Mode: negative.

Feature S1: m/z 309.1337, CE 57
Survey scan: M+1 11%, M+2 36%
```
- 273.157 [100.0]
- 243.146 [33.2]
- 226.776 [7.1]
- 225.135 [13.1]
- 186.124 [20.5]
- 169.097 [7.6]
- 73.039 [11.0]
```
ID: C11H22ClN4O4-; most likely C11H22N4O4 as [M+Cl]-. No structure assigned. It comes off at 143 s.
Assigned peaks: 273.157 C11H21N4O4-; 243.146 C10H19N4O3-; 186.124 C8H16N3O2-; 169.097 C8H13N2O2-; 73.039 C2H5N2O-
Structure candidates for C11H22N4O4 [M+Cl]-, most likely first: CC(C)CC(NC(=O)C(N)CO)C(=O)NCC(N)=O, p=0.15; CCC(C)C(NC(=O)C(N)CO)C(=O)NCC(N)=O (in silico), p=0.06; other, p=0.79

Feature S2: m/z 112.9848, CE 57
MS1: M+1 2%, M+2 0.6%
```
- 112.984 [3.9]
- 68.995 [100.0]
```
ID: [M-H]- of C2HF3O2; best candidate, uncertain: Trifluoroacetic acid, O=C(O)C(F)(F)F. It comes off at 144 s.
Assigned peaks: 112.984 precursor; 68.995 CF3-
Structure candidates for C2HF3O2 [M-H]-, most likely first: Trifluoroacetic acid, O=C(O)C(F)(F)F, p=0.60; other, p=0.40

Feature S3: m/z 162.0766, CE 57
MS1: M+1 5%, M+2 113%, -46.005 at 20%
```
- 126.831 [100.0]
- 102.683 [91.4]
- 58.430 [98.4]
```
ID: Tentative composition C6H12NO4-. Another ion of the same compound would help confirm this. Some main peaks are unassigned, so the spectrum may be mixed. It comes off at 144 s.

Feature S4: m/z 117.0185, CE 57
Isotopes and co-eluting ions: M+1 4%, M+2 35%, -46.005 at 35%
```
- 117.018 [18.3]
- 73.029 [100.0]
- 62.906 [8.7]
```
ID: Ion formula C4H5O4-; adduct and structure open. A better scan would help confirm this. It comes off at 144 s.
Assigned peaks: 117.018 precursor; 73.029 C3H5O2-

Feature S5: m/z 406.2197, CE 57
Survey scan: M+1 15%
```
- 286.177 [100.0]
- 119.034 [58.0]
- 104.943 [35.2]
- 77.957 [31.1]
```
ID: Tentative composition C15H37NO9P-. It comes off at 145 s.
Assigned peaks: 286.177 C11H29NO5P-; 119.034 C4H7O4-

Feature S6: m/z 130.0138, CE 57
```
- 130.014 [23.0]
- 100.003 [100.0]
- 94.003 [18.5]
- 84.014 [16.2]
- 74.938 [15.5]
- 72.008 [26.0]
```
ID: C4H4NO4-; most likely C4H5NO4 as [M-H]-. No structure assigned. The spectrum may be mixed. It comes off at 145 s.
Assigned peaks: 130.014 precursor; 100.003 C3H2NO3-; 72.008 C2H2NO2-

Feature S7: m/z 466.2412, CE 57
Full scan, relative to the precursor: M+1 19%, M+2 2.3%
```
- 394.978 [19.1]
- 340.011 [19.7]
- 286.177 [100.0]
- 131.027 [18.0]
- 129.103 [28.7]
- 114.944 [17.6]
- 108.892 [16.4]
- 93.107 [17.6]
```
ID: Tentative composition C17H41NO11P-. Another ion of the same compound would help confirm this. Some main peaks are unassigned, so the spectrum may be mixed. It comes off at 145 s.

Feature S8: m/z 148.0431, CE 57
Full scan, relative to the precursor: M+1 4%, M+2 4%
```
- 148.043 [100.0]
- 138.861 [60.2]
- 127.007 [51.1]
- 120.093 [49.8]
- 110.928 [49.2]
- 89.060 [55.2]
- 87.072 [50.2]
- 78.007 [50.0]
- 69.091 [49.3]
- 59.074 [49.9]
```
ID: Tentative composition C5H10NO2S-. A better scan would help confirm this. Some main peaks are unassigned, so the spectrum may be mixed. It comes off at 146 s.

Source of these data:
MS platform: Thermo Q Exactive HF hybrid Orbitrap
Treatment: Dicyclominehydrochloride
Run type: medium control
Material: bacterial growth medium
Medium: Brain Heart Infusion
Dose: 20 µM
Study: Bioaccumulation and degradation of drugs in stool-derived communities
